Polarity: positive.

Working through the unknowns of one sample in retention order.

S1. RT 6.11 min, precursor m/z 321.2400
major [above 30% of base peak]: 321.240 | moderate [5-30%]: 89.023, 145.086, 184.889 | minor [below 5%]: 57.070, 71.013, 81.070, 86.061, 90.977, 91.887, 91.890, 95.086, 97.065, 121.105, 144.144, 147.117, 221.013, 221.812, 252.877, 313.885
Ion formula probably C18H34NaO3+. A better scan would help confirm this.
Annotated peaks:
  m/z 321.240 precursor
  m/z 147.117 C11H15+
  m/z 145.086 C7H13O3+
  m/z 97.065 C6H9O+
  m/z 95.086 C7H11+
  m/z 89.023 C3H5O3+
  m/z 81.070 C6H9+
  m/z 71.013 C3H3O2+
  m/z 57.070 C4H9+

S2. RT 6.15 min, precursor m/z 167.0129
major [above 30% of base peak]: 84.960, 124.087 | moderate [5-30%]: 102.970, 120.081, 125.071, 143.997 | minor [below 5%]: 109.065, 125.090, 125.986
Reads as calcium adduct ion (CaC5H7N2O2+).

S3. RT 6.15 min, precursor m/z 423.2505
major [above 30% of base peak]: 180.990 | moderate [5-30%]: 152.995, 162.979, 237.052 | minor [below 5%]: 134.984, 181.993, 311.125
[M+H]+ of C20H39O7P; best candidate, uncertain: dibutyl 2-dibutoxyphosphorylbutanedioate, CCCCOC(=O)CC(C(=O)OCCCC)P(=O)(OCCCC)OCCCC.
Annotated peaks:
  m/z 237.052 C8H14O6P+
  m/z 180.990 C4H6O6P+
  m/z 162.979 C4H4O5P+
  m/z 152.995 C3H6O5P+
  m/z 134.984 C3H4O4P+
Chance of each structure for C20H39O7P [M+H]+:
  dibutyl 2-dibutoxyphosphorylbutanedioate, CCCCOC(=O)CC(C(=O)OCCCC)P(=O)(OCCCC)OCCCC (64%)
  other (36%)
